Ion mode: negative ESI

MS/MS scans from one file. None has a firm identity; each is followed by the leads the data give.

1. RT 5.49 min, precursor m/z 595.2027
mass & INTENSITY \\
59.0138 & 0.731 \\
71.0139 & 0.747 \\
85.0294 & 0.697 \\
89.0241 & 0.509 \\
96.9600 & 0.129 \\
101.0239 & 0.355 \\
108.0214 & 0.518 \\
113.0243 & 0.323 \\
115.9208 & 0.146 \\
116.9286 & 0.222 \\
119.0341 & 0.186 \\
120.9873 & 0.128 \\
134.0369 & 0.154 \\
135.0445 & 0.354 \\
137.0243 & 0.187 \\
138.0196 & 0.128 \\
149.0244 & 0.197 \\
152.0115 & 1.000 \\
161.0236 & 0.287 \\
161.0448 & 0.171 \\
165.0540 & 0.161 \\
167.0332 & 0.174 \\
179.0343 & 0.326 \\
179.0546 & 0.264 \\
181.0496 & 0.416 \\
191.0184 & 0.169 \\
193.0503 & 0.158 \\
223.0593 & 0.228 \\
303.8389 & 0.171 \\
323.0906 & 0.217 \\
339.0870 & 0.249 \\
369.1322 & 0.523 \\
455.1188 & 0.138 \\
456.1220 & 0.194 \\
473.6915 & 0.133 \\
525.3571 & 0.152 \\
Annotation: Ion formula probably C28H35O14-.
Fragment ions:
- m/z 455.1188 C20H23O12-
- m/z 339.0870 C19H15O6-
- m/z 193.0503 C10H9O4-
- m/z 191.0184 C6H7O7-
- m/z 181.0496 C9H9O4-
- m/z 179.0343 C9H7O4-
- m/z 161.0448 C6H9O5-
- m/z 161.0236 C9H5O3-
- m/z 152.0115 C7H4O4-•
- m/z 149.0244 C8H5O3-
- m/z 137.0243 C7H5O3-
- m/z 135.0445 C8H7O2-
- m/z 134.0369 C8H6O2-•
- m/z 119.0341 C4H7O4-
- m/z 113.0243 C5H5O3-
- m/z 108.0214 C6H4O2-•
- m/z 101.0239 C4H5O3-
- m/z 89.0241 C3H5O3-
- m/z 85.0294 C4H5O2-
- m/z 71.0139 C3H3O2-
- m/z 59.0138 C2H3O2-
Ranked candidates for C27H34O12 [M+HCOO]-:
- Dehydroborapetoside B, COC(=O)C1=CC(O)CC2C3(C)CC(c4ccoc4)OC(=O)C3=CC(OC3OC(CO)C(O)C(O)C3O)C12C 21%
- not listed 79%

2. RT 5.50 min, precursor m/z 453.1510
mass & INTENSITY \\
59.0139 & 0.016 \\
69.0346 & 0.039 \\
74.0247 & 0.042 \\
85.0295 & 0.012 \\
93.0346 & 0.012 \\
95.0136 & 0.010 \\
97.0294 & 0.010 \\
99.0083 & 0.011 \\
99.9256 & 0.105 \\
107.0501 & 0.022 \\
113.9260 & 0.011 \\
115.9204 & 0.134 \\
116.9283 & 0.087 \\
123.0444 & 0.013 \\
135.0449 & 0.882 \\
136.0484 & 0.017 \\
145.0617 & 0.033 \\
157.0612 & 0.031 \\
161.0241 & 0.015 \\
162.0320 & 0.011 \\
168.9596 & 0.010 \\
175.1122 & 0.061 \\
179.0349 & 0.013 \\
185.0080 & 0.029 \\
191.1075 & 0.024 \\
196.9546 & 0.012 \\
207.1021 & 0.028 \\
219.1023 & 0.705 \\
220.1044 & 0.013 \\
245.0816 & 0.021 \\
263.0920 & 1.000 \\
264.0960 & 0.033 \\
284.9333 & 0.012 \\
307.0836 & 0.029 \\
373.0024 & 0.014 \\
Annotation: Candidate ion formulas, none certain: C20H25N2O10- (81% of fragment height).

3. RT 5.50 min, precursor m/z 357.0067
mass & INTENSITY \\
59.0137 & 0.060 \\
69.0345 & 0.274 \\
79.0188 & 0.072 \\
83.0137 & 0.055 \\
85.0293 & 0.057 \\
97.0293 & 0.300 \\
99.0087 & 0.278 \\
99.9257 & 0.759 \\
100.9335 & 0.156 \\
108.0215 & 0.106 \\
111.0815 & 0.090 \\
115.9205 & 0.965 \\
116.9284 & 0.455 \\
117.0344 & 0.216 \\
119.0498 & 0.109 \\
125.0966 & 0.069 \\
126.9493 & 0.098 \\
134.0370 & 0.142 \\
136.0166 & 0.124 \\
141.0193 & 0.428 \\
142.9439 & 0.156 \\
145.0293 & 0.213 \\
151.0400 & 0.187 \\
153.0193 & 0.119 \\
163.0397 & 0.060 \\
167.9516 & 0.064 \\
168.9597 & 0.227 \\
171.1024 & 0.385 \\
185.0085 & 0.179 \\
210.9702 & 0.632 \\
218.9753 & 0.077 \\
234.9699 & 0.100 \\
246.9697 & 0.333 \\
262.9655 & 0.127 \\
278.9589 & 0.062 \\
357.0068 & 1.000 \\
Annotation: Low-mass fragments fit 141.0193 C6H5O4-, 125.0966 C8H13O-, 111.0815 C7H11O-, 99.0087 C4H3O3-, 97.0293 C5H5O2-, 85.0293 C4H5O2-, 83.0137 C4H3O2-, 79.0188 C5H3O-, 69.0345 C4H5O-, 59.0137 C2H3O2-.

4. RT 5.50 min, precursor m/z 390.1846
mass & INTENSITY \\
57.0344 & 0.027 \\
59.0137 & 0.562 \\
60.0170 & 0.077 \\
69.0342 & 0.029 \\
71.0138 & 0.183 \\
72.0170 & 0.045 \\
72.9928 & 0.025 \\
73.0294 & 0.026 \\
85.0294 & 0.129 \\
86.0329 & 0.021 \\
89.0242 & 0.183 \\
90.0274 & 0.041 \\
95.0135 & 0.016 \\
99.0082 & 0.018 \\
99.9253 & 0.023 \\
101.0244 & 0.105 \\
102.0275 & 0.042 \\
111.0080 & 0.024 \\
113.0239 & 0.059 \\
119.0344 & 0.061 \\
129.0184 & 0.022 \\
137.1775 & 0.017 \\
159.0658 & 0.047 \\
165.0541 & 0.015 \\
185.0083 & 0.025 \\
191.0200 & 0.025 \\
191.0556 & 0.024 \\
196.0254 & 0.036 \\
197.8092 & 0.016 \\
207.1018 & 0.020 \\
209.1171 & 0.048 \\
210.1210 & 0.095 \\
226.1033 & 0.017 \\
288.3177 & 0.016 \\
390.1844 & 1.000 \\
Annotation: Likely formula C18H30O9 ([M-H]-, ion C18H29O9-). What was isolated is the M+1 isotope of that ion.

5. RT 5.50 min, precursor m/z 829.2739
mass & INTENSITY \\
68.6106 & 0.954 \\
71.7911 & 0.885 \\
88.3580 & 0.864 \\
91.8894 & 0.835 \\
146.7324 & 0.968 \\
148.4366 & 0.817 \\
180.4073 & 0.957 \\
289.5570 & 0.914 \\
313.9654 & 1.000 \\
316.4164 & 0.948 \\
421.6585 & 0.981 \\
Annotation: [M+HCOO]- of C41H44N4O10S; a weak lead is Lurbinectedin, COc1ccc2[nH]c3c(c2c1)CCNC31CSC2c3c(OC(C)=O)c(C)c4c(c3C(COC1=O)N1C(O)C3Cc5cc(C)c(OC)c(O)c5C(C21)N3C)OCO4 or something close to it. Some main peaks are unassigned, so the spectrum may be mixed.

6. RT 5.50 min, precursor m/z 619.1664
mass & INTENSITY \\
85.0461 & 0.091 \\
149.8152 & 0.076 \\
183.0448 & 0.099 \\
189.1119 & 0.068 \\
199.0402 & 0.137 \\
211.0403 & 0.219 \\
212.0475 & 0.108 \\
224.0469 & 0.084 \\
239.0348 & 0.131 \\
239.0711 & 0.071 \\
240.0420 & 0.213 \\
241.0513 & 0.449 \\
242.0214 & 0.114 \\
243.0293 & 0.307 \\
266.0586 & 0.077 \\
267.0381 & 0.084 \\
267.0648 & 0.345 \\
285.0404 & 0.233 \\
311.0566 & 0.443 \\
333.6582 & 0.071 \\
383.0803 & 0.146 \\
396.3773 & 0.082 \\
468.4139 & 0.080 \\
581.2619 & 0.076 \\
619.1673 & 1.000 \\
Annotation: Ion formula probably C29H31O15-.
Fragment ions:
- m/z 619.1673 C29H31O15- (precursor)
- m/z 285.0404 C15H9O6-
- m/z 267.0648 C16H11O4-
- m/z 266.0586 C16H10O4-•
- m/z 243.0293 C13H7O5-
- m/z 240.0420 C14H8O4-•
- m/z 239.0711 C15H11O3-
- m/z 224.0469 C14H8O3-•
- m/z 212.0475 C13H8O3-•
- m/z 211.0403 C13H7O3-
- m/z 199.0402 C12H7O3-
- m/z 189.1119 C9H17O4-
- m/z 183.0448 C12H7O2-

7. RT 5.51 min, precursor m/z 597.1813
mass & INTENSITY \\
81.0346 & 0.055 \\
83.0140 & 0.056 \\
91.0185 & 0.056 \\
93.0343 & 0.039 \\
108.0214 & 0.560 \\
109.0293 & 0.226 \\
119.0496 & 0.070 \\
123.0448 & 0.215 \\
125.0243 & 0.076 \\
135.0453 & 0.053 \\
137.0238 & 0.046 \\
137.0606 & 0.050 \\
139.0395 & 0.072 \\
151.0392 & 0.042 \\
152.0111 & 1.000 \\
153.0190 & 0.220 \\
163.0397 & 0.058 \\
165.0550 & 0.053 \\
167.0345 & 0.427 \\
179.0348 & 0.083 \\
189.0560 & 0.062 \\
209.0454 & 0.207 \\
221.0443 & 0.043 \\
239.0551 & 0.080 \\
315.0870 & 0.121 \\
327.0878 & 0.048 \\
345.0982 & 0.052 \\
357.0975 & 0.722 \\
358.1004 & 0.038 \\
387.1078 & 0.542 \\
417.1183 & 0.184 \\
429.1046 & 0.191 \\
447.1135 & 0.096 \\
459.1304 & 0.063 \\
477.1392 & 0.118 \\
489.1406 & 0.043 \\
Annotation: Tentatively Phloretin + C-Hex, C-Hex, O=C(CCc1ccc(O)cc1)c1c(O)c(C2OC(CO)C(O)C(O)C2O)c(O)c(C2OC(CO)C(O)C(O)C2O)c1O (C27H34O15, [M-H]-).
Fragment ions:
- m/z 489.1406 C24H25O11-
- m/z 477.1392 C23H25O11-
- m/z 447.1135 C18H23O13-
- m/z 417.1183 C21H21O9-
- m/z 387.1078 C20H19O8-
- m/z 357.0975 C19H17O7-
- m/z 345.0982 C18H17O7-
- m/z 315.0870 C17H15O6-
- m/z 239.0551 C11H11O6-
- m/z 221.0443 C11H9O5-
- m/z 209.0454 C10H9O5-
- m/z 189.0560 C11H9O3-
- m/z 179.0348 C9H7O4-
- m/z 167.0345 C8H7O4-
- m/z 165.0550 C9H9O3-
- m/z 163.0397 C9H7O3-
- m/z 153.0190 C7H5O4-
- m/z 152.0111 C7H4O4-•
- m/z 151.0392 C8H7O3-
- m/z 139.0395 C7H7O3-
- m/z 137.0606 C8H9O2-
- m/z 137.0238 C7H5O3-
- m/z 135.0453 C8H7O2-
- m/z 125.0243 C6H5O3-
- m/z 123.0448 C7H7O2-
- m/z 119.0496 C8H7O-
- m/z 109.0293 C6H5O2-
- m/z 108.0214 C6H4O2-•
- m/z 83.0140 C4H3O2-
- m/z 81.0346 C5H5O-
Ranked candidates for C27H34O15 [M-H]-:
- Phloretin + C-Hex, C-Hex, O=C(CCc1ccc(O)cc1)c1c(O)c(C2OC(CO)C(O)C(O)C2O)c(O)c(C2OC(CO)C(O)C(O)C2O)c1O 51%
- not listed 49%

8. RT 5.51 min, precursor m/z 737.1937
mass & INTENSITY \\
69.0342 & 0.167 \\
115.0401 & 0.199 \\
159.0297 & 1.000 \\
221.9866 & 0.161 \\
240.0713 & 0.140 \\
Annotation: Low-mass fragments fit 159.0297 C6H7O5-, 115.0401 C5H7O3-, 69.0342 C4H5O-.

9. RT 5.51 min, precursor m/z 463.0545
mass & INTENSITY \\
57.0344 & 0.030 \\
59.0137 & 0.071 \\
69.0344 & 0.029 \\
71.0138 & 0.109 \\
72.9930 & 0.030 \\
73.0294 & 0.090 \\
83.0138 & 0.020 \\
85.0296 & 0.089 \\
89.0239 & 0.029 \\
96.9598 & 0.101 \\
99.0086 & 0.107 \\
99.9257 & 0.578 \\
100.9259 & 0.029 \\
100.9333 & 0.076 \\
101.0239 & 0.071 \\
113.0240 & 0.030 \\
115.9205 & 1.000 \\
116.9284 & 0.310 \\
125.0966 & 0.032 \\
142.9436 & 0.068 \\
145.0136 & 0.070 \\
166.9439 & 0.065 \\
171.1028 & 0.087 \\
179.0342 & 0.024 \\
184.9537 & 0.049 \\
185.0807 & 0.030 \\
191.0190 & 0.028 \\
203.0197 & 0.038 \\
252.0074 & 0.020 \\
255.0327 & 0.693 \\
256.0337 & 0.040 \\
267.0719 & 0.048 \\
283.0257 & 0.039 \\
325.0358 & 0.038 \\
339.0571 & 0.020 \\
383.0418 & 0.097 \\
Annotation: Low-mass fragments fit 171.1028 C9H15O3-, 101.0239 C4H5O3-, 99.0086 C4H3O3-, 85.0296 C4H5O2-, 73.0294 C3H5O2-, 71.0138 C3H3O2-, 59.0137 C2H3O2-.

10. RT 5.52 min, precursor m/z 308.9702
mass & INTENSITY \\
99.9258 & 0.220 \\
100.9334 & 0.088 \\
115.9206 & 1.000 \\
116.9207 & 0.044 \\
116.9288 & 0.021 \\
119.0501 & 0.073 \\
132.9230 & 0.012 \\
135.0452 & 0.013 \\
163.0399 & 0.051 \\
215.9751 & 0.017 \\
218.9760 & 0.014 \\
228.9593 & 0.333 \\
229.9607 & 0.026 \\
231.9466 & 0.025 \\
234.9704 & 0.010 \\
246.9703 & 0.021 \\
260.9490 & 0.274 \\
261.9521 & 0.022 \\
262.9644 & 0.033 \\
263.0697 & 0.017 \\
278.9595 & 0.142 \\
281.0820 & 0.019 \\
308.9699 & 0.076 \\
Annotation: Reads as inorganic or metal-containing ion.

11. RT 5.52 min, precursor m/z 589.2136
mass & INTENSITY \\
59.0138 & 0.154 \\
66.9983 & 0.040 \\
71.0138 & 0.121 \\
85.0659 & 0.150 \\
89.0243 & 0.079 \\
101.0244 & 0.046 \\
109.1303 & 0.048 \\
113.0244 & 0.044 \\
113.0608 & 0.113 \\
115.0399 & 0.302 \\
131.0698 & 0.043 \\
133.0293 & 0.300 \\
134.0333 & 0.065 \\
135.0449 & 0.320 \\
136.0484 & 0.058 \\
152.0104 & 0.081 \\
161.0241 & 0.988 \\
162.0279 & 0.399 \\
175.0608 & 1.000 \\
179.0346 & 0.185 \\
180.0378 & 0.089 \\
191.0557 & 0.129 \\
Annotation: Low-mass fragments fit 115.0399 C5H7O3-, 113.0608 C6H9O2-, 89.0243 C3H5O3-, 85.0659 C5H9O-, 71.0138 C3H3O2-, 59.0138 C2H3O2-. Candidate ion formulas, none certain: C27H33N4O11- (91% of fragment height).

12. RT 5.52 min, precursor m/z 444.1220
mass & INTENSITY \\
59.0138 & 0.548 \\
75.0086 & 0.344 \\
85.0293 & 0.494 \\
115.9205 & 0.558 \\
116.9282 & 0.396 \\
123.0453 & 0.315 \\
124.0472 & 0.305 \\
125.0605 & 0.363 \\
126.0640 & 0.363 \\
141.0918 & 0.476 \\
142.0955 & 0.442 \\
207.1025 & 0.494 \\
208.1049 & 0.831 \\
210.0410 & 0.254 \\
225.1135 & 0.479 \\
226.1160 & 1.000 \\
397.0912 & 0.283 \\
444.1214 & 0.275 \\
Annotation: Ion formula probably C19H23O12-. What was isolated is the M+1 isotope of that ion.

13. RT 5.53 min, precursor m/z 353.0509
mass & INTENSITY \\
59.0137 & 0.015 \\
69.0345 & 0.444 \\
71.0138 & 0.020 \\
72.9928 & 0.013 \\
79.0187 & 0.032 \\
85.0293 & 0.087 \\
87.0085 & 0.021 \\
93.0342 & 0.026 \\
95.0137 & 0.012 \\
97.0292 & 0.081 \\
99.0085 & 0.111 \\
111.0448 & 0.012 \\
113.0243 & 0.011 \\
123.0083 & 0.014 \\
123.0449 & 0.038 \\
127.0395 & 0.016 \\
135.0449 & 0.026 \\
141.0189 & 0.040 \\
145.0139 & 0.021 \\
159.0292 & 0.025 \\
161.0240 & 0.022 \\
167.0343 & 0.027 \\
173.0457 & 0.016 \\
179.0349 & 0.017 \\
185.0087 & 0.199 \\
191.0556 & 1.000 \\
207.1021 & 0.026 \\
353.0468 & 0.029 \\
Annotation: Ion formula probably C15H13O10-.

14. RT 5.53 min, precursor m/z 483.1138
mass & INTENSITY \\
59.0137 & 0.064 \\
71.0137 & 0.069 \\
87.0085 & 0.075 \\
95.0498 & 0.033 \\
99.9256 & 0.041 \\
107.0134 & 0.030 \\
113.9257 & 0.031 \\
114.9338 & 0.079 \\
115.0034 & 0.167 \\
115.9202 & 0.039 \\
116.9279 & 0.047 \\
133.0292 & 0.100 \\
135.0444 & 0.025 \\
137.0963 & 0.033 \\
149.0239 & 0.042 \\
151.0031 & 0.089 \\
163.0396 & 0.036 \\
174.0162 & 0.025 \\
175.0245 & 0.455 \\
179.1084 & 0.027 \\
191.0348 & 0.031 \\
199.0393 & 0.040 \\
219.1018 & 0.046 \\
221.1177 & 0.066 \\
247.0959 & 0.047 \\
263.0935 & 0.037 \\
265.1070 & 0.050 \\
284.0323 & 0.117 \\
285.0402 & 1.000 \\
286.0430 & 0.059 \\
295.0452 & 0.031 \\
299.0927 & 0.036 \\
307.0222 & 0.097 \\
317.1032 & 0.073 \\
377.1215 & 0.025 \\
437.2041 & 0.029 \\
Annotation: Ion formula probably C21H23O13-.
Fragment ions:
- m/z 317.1032 C17H17O6-
- m/z 285.0402 C15H9O6-
- m/z 284.0323 C15H8O6-•
- m/z 265.1070 C14H17O5-
- m/z 221.1177 C13H17O3-
- m/z 219.1018 C13H15O3-
- m/z 199.0393 C12H7O3-
- m/z 175.0245 C6H7O6-
- m/z 149.0239 C8H5O3-
- m/z 133.0292 C8H5O2-
- m/z 115.0034 C4H3O4-
- m/z 87.0085 C3H3O3-
- m/z 71.0137 C3H3O2-
- m/z 59.0137 C2H3O2-

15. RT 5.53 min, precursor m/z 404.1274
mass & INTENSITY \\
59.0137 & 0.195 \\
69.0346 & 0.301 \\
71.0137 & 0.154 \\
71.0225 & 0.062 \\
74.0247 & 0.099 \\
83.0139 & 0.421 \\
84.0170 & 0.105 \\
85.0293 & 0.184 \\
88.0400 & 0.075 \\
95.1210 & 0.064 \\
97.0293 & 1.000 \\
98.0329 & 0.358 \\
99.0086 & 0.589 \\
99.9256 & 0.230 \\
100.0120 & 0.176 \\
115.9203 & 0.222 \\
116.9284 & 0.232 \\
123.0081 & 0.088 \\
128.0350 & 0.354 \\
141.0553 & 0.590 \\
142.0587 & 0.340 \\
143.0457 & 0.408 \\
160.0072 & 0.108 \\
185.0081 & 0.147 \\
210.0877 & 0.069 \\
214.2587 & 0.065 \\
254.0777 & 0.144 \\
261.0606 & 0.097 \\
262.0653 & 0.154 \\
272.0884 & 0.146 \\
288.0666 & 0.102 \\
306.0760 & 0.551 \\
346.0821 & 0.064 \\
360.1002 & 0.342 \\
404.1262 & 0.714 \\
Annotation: Composition C17H23O11-; not identified further. What was isolated is the M+1 isotope of that ion.

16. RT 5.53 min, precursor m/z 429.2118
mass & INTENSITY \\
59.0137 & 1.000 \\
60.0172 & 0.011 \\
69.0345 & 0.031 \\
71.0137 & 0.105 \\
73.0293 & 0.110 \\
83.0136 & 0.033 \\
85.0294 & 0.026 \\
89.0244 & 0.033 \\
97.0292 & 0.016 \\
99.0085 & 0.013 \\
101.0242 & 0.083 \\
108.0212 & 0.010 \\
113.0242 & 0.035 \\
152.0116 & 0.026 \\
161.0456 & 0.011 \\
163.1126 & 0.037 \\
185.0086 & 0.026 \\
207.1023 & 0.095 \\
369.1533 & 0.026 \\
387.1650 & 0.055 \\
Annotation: Likely formula C21H34O9 ([M-H]-, ion C21H33O9-).
Fragment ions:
- m/z 387.1650 C18H27O9- (loss of C3H6)
- m/z 207.1023 C12H15O3-
- m/z 101.0242 C4H5O3-
- m/z 73.0293 C3H5O2-
- m/z 71.0137 C3H3O2-
- m/z 59.0137 C2H3O2-
